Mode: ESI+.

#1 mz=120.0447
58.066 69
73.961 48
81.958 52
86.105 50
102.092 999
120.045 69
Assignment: Low-mass fragments fit 58.066 C3H8N+. No formula scored well. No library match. tR 6.5 min.

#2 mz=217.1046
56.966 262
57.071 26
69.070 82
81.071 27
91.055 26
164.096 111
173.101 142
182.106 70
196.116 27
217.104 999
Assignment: Low-mass fragments fit 91.055 C7H7+, 81.071 C6H9+, 57.071 C4H9+. No formula scored well. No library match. tR 6.5 min.

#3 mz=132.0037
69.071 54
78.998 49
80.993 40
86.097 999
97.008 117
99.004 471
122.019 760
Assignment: Likely magnesium adduct ion: MgC4H5O2Na+. tR 6.6 min.

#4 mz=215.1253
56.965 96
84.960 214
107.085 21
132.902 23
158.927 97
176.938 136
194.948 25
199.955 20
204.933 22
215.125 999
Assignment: Likely inorganic or metal-containing ion. tR 6.6 min.

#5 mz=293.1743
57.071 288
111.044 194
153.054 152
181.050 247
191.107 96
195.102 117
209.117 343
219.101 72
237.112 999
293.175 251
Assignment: C17H25O4+; most likely C17H24O4 as [M+H]+. No structure assigned. tR 6.6 min.
Peaks: 57.071 C4H9+; 111.044 C6H7O2+ (loss of C11H18O2); 153.054 C8H9O3+ (loss of C9H16O); 181.050 C9H9O4+ (loss of C8H16); 191.107 C12H15O2+ (loss of C5H10O2); 195.102 C11H15O3+ (loss of C6H10O); 209.117 C12H17O3+ (loss of C5H8O); 219.101 C13H15O3+ (loss of C4H10O); 237.112 C13H17O4+ (loss of C4H8); 293.175 C17H25O4+ (precursor)

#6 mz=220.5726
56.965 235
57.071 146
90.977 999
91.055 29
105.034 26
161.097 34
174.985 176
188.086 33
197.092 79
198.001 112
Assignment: Likely inorganic or metal-containing ion. tR 6.6 min.

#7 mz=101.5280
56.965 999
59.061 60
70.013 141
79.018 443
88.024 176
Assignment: No formula scored well. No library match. tR 6.6 min.

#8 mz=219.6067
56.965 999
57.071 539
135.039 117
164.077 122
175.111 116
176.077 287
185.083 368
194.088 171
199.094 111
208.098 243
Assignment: No formula scored well. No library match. tR 6.6 min.

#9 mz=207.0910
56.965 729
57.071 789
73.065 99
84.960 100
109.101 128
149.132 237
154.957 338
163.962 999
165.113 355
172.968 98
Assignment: Low-mass fragments fit 73.065 C4H9O+, 57.071 C4H9+. No formula scored well. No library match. tR 6.6 min.

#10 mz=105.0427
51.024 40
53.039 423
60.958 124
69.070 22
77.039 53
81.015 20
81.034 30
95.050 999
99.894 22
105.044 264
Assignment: Low-mass fragments fit 53.039 C4H5+. No formula scored well. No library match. tR 6.6 min.

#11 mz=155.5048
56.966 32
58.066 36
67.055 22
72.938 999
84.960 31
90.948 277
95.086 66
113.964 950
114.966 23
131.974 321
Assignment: Likely inorganic or metal-containing ion. tR 6.6 min.

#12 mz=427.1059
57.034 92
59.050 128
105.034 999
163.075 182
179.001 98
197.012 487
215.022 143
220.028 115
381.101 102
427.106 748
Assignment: Neutral losses: CH2O2 to 381.101. Candidate ion formulas, none certain: C22H20ClN2O5+ (80% of fragment height). Top candidate: [M+H]+ of C22H19ClN2O5. Under C22H20ClN2O5+: fragment formulas: 381.101 C21H18ClN2O3+, 215.022 C8H8ClN2O3+, 197.012 C8H6ClN2O2+, 179.001 C8H4ClN2O+, 163.075 C10H11O2+, 105.034 C7H5O+, 59.050 C3H7O+, 57.034 C3H5O+. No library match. tR 6.7 min.

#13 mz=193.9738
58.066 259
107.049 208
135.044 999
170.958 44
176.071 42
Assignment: No formula scored well. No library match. tR 6.7 min.

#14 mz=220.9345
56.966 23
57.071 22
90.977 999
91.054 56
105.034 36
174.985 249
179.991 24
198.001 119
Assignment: Likely inorganic or metal-containing ion. This scan alone may not settle the call. tR 6.7 min.

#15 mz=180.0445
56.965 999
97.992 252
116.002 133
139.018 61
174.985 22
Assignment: Likely calcium adduct ion: CaC6H10N3O+. tR 6.7 min.

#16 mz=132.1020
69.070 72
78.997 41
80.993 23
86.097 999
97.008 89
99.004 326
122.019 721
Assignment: C6H14NO2+; most likely C6H13NO2 as [M+H]+. No structure assigned. Some main peaks are unassigned, so the spectrum may be mixed. tR 6.7 min.

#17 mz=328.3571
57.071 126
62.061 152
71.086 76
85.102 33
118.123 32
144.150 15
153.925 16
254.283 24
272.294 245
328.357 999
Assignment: C21H46NO+; most likely C21H45NO as [M+H]+. No structure assigned. Class: Organonitrogen compounds. tR 6.7 min.
Peaks: 57.071 C4H9+; 62.061 C2H8NO+; 71.086 C5H11+; 85.102 C6H13+; 118.123 C6H16NO+; 328.357 C21H46NO+ (precursor)

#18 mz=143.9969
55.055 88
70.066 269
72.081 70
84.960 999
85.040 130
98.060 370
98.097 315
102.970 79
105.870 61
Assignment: No formula scored well. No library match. tR 6.7 min.

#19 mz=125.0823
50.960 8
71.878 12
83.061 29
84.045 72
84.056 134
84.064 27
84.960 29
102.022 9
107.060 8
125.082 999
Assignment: Low-mass fragments fit 84.056 C3H6N3+, 84.045 C4H6NO+, 83.061 C4H7N2+. Often a marker: 84.045 (glutamate or glutamine fragment); isomers are possible. No formula scored well. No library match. tR 6.8 min.

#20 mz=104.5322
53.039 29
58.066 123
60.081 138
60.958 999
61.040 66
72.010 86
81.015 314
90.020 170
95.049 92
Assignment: No formula scored well. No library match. tR 6.8 min.

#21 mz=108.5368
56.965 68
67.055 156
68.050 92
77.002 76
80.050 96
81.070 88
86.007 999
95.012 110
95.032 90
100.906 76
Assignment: No formula scored well. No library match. tR 6.8 min.

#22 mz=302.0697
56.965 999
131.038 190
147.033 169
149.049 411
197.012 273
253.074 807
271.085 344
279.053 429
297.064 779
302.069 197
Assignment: Likely calcium adduct ion: CaC14H16NO4+. tR 6.8 min.

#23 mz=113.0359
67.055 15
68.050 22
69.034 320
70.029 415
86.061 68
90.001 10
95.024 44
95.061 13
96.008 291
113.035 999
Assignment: [M+H]+ of C4H4N2O2; best candidate, uncertain: Uracil, O=c1cc[nH]c(=O)[nH]1. tR 6.8 min.
Possible structures for C4H4N2O2 [M+H]+ (probability): 0.52 Uracil, O=c1cc[nH]c(=O)[nH]1; 0.48 none of these
Peaks: 70.029 C3H4NO+ (loss of HNCO); 95.024 C4H3N2O+ (loss of H2O); 96.008 C4H2NO2+ (loss of NH3); 113.035 C4H5N2O2+ (precursor)

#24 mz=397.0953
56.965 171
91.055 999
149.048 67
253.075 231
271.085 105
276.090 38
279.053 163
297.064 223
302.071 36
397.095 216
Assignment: Low-mass fragments fit 91.055 C7H7+. Often a marker: 91.055 (benzyl or tropylium); isomers are possible. Candidate ion formulas, none certain: C21H18ClN2O4+ (87% of fragment height); C20H18N2O5P+ (87% of fragment height). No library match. tR 6.8 min.

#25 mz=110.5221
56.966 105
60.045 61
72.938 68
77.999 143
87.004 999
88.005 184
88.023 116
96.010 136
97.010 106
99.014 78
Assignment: No formula scored well. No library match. tR 6.8 min.

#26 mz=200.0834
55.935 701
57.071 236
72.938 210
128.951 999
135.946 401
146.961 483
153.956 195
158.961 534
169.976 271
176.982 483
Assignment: Likely inorganic or metal-containing ion. tR 6.8 min.

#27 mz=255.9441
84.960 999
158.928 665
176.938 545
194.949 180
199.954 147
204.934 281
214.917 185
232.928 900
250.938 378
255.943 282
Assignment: Likely inorganic or metal-containing ion. tR 6.8 min.

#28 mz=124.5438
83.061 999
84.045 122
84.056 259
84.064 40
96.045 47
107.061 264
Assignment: No formula scored well. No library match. tR 6.9 min.

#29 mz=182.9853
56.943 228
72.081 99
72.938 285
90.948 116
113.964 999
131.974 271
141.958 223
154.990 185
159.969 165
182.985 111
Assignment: Likely inorganic or metal-containing ion. tR 6.9 min.

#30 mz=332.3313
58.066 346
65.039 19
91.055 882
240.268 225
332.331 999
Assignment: [M]+ of C23H42N; probably Benzyl-dimethyl-tetradecylammonium, CCCCCCCCCCCCCC[N+](C)(C)Cc1ccccc1 or a near isomer. Class: Benzene and substituted derivatives. tR 7.0 min.
Possible structures for C23H42N [M]+ (probability): 0.80 Benzyl-dimethyl-tetradecylammonium, CCCCCCCCCCCCCC[N+](C)(C)Cc1ccccc1; 0.20 none of these
Peaks: 58.066 C3H8N+; 91.055 C7H7+; 240.268 C16H34N+ (loss of C7H8); 332.331 C23H42N+ (precursor)

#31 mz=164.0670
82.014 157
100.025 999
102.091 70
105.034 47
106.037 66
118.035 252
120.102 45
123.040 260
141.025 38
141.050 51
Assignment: Likely magnesium adduct ion: MgC6H10N3O+. tR 7.0 min.

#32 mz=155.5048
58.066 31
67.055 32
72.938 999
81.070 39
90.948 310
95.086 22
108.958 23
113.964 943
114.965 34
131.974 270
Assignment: Likely inorganic or metal-containing ion. tR 7.0 min.

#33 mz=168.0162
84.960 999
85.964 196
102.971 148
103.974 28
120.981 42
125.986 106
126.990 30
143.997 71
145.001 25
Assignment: Likely inorganic or metal-containing ion. tR 7.0 min.

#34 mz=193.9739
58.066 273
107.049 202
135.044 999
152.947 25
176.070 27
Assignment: No formula scored well. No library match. tR 7.1 min.

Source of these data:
MS platform: Q Exactive Plus
Preparation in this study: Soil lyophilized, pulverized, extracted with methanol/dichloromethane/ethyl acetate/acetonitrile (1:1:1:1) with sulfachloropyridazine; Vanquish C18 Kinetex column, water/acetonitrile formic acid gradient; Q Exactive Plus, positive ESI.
Setting: city: Midwest City
Method: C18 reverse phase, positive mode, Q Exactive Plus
Material: backyard soil
Extract: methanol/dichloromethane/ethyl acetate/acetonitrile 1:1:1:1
State: OK
Dataset: Universtiy of Oklahoma USA soils 2019
Tags: soil, citizen science
